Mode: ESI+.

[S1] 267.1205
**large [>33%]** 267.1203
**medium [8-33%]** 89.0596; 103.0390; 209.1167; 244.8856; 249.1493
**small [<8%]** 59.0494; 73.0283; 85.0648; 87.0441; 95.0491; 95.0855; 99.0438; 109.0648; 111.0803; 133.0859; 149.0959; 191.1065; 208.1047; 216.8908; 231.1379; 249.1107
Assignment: Neutral losses: H2O to 249.1107. Likely formula C12H20O5 ([M+Na]+, ion C12H20NaO5+). A better scan would help confirm this. (p = 0.73). Observed at 97 s.

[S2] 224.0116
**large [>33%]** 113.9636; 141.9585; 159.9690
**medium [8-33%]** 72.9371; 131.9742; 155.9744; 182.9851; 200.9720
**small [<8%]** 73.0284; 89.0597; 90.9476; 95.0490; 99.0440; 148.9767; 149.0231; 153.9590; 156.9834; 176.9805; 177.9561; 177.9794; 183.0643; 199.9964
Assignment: Likely inorganic or metal-containing ion. (p = 0.80). Observed at 98 s.

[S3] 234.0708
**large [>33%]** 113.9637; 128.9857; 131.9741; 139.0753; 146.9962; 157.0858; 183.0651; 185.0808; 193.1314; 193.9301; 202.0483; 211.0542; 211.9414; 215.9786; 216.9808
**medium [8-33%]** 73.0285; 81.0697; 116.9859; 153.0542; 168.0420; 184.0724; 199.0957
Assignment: Low-mass fragments fit 81.0697 C6H9+, 73.0285 C3H5O2+. Observed at 96 s.

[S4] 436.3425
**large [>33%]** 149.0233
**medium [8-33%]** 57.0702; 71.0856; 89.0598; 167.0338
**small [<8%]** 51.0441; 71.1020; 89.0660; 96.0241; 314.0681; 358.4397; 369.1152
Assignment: Likely formula C26H42O4 ([M+NH4]+, ion C26H46NO4+). (p = 0.90). Observed at 97 s.
Possible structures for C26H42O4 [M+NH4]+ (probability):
  11% Dinonyl phthalate, CCCCCCCCCOC(=O)c1ccccc1C(=O)OCCCCCCCCC
  5% Octyl decyl phthalate, CCCCCCCCCCOC(=O)c1ccccc1C(=O)OCCCCCCCC
  4% 1-O-heptyl 2-O-undecyl benzene-1,2-dicarboxylate, CCCCCCCCCCCOC(=O)c1ccccc1C(=O)OCCCCCCC
  3% bis(2-ethylheptyl) benzene-1,2-dicarboxylate, CCCCCC(CC)COC(=O)c1ccccc1C(=O)OCC(CC)CCCCC
  77% something else

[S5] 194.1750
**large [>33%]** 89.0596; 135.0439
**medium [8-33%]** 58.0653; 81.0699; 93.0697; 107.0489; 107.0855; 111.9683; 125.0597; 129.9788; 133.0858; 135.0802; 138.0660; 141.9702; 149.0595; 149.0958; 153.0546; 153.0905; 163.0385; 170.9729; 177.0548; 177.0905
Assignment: Unknown. Observed at 95 s.

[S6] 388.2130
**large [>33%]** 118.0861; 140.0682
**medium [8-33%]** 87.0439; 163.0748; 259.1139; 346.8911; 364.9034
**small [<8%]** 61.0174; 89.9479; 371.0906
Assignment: Best ion formula, uncertain: C22H30NO5+. A better scan would help confirm this. (p = 0.74). Observed at 92 s.

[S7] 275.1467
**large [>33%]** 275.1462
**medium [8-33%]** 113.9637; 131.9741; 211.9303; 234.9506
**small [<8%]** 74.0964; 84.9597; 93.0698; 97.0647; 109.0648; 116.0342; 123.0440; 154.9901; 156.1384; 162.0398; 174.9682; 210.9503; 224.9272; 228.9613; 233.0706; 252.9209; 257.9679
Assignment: Best ion formula, uncertain: C11H24NaO6+. This ion alone may not settle the call. Observed at 93 s.

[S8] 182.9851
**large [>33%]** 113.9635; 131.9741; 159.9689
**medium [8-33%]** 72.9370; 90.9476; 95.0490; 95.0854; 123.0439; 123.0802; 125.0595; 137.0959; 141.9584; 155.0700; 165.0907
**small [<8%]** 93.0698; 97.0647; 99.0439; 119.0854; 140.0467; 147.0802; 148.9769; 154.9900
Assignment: Reads as iron adduct ion (FeC5H7N2O2+). A better scan would help confirm this. (p = 0.92). Observed at 100 s.

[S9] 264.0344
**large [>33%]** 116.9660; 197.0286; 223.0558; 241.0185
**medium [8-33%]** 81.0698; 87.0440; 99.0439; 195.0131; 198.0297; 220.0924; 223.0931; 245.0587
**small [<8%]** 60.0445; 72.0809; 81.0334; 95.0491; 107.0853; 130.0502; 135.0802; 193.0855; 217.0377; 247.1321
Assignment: Low-mass fragments fit 81.0334 C5H5O+, 60.0445 C2H6NO+. Observed at 100 s.

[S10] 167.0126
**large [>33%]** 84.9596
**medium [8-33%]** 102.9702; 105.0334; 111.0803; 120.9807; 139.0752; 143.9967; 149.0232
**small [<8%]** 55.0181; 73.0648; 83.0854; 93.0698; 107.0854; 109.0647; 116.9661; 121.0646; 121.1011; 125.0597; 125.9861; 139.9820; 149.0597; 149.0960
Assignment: Likely inorganic or metal-containing ion. A better scan would help confirm this. (p = 0.78). Observed at 101 s.

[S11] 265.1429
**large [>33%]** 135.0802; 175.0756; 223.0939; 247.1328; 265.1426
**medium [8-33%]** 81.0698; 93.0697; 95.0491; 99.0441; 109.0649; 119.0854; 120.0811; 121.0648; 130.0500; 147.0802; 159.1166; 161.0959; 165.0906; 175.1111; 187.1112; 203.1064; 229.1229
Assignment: Neutral losses: H2O to 247.1328, 2 H2O to 229.1229, C6H10O4 to 119.0854. Low-mass fragments fit 159.1166 C12H15+, 135.0802 C9H11O+, 120.0811 C8H10N+, 109.0649 C7H9O+, 99.0441 C5H7O2+, 95.0491 C6H7O+, 93.0697 C7H9+, 81.0698 C6H9+. Observed at 86 s.

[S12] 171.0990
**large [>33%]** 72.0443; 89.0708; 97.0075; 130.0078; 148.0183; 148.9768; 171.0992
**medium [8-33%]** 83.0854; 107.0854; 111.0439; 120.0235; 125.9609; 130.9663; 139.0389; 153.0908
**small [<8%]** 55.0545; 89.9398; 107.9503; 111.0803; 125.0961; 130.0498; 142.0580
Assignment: Low-mass fragments fit 111.0439 C6H7O2+. Observed at 101 s.

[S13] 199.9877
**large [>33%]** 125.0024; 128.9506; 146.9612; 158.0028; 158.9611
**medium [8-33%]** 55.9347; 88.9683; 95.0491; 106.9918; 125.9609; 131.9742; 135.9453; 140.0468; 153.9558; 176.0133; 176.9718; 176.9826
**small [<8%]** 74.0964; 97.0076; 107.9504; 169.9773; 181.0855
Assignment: Reads as iron adduct ion (FeC5H8N2O3+). (p = 0.95). Observed at 88 s.

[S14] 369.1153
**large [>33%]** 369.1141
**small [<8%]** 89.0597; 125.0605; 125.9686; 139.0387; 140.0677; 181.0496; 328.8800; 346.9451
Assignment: Best ion formula, uncertain: C15H22NaO9+. (p = 0.51). Observed at 92 s.
Possible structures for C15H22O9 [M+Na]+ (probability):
  20% CCOC(=O)CC1C(COC(C)=O)OC(OC(C)=O)C1OC(C)=O
  80% something else

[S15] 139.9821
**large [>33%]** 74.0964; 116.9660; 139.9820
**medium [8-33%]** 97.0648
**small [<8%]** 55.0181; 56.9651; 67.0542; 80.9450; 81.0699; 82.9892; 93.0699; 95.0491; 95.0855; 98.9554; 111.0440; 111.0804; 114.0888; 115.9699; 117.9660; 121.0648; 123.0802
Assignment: No annotation. Observed at 88 s.

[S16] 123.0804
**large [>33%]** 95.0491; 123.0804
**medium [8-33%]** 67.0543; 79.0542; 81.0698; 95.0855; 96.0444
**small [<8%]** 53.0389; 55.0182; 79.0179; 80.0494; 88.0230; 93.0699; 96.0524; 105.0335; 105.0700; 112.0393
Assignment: Neutral losses: CO to 95.0855, C2H4 to 95.0491, C2H2O to 81.0698. Peaks explained: 95.0855 C7H11+, 95.0491 C6H7O+, 81.0698 C6H9+. Likely formula C8H10O ([M+H]+, ion C8H11O+). (p = 0.85). Observed at 94 s.
Possible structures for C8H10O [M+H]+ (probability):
  6% 4-Ethylphenol, CCc1ccc(O)cc1
  3% 2-Phenylethanol, OCCc1ccccc1
  3% 2-Ethylphenol, CCc1ccccc1O
  88% something else

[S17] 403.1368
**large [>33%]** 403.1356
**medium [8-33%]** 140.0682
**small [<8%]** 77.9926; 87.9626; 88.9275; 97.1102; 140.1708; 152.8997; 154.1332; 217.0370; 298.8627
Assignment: Best ion formula, uncertain: C19H24NaO8+. A better scan would help confirm this. Observed at 101 s.

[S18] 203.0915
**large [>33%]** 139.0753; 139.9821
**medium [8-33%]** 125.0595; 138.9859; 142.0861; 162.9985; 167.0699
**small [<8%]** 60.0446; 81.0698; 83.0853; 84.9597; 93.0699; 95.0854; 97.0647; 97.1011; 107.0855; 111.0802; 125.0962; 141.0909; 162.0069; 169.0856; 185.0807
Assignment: Neutral losses: 2 H2O to 167.0699, CH2O2 + H2O to 139.0753. Likely formula C9H14O5 ([M+H]+, ion C9H15O5+). Much of the strong signal is not assigned to this ion. Observed at 86 s.

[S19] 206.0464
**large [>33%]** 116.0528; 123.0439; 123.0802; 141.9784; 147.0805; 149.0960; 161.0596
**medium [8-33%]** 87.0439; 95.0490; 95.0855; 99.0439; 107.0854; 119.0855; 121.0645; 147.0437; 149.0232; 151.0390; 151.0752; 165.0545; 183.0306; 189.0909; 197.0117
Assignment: Low-mass fragments fit 123.0439 C7H7O2+, 99.0439 C5H7O2+, 95.0490 C6H7O+, 87.0439 C4H7O2+. Observed at 97 s.

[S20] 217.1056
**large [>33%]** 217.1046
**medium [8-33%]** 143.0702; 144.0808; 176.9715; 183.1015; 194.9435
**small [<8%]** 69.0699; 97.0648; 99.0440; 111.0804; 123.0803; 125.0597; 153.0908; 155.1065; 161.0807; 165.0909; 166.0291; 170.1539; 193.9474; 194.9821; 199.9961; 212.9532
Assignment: Low-mass fragments fit 161.0807 C7H13O4+, 155.1065 C9H15O2+, 143.0702 C7H11O3+, 125.0597 C7H9O2+, 111.0804 C7H11O+, 99.0440 C5H7O2+, 97.0648 C6H9O+, 69.0699 C5H9+. Observed at 89 s.

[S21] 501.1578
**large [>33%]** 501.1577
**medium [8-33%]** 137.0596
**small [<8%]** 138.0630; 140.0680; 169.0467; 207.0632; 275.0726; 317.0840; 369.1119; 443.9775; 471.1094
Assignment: Tentatively Kelampayoside A, COc1cc(OC2OC(COC3OCC(O)(CO)C3O)C(O)C(O)C2O)cc(OC)c1OC or a related isomer (C20H30O13, [M+Na]+). (p = 0.66). Observed at 89 s.
Possible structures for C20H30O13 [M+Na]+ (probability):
  15% Kelampayoside A, COc1cc(OC2OC(COC3OCC(O)(CO)C3O)C(O)C(O)C2O)cc(OC)c1OC
  4% COc1cc(OC2OC(COC3OCC(O)C(O)C3O)C(O)C(O)C2O)cc(OC)c1OC
  81% something else

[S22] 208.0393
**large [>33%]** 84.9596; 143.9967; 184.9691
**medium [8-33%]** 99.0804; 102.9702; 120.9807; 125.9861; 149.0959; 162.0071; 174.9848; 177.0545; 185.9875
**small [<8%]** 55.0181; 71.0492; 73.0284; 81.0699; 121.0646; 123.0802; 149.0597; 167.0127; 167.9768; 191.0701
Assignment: Low-mass fragments fit 73.0284 C3H5O2+, 55.0181 C3H3O+. Observed at 87 s.

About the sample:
Source given for the study: built environment
Instrument: Q Exactive
Study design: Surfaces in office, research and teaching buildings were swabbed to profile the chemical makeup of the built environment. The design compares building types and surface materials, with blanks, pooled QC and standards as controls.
Material: leather surface swab
Extract: 50% ethanol
Setting: research building
Method: C18 positive ESI Q Exactive Plus
Surface location: couch_Rarmrest
Project: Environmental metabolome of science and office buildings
